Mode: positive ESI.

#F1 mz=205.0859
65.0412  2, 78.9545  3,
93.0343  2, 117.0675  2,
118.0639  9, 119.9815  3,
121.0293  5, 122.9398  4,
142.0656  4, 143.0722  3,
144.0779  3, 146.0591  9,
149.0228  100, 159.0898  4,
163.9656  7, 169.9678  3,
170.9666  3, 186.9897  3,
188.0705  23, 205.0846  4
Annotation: Tentatively Monobutyl phthalate, CCCCOC(=O)c1ccccc1C(=O)O or a related isomer (C12H14O4, [M+H-H2O]+). Class: Benzene and substituted derivatives. Retention time: 11.1 min.
Chance of each structure for C12H14O4 [M+H-H2O]+: Monobutyl phthalate, CCCCOC(=O)c1ccccc1C(=O)O, p=0.39; not listed, p=0.61
Annotated peaks: 121.0293 = C7H5O2+ (loss of C5H8O); 149.0228 = C8H5O3+ (loss of C4H8); 205.0846 = C12H13O3+ (precursor)

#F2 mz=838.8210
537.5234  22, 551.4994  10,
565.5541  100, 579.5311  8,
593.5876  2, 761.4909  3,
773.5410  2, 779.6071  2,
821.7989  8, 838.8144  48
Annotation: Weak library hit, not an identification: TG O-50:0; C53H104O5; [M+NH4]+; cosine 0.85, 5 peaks. No confident formula. Retention time: 11.2 min.

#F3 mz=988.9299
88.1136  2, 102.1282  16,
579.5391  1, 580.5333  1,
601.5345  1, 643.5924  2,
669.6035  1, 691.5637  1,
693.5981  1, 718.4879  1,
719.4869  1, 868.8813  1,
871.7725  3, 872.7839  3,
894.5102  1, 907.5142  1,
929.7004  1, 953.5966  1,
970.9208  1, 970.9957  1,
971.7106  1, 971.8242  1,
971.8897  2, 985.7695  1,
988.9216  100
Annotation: Tentative composition C63H122NO6+. The call may need more than this one scan. Retention time: 10.9 min.
Annotated peaks: 580.5333 = C36H70NO4+; 643.5924 = C42H77NO3+•; 872.7839 = C56H104O6+•; 970.9208 = C63H120NO5+ (loss of H2O); 988.9216 = C63H122NO6+ (precursor)

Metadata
Run type: pooled QC
Method: QTOF positive mode
Study: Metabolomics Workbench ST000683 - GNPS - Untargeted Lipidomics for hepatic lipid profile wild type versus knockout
Tags: Metabolomics Workbench, ST000683, MS analysis
MassIVE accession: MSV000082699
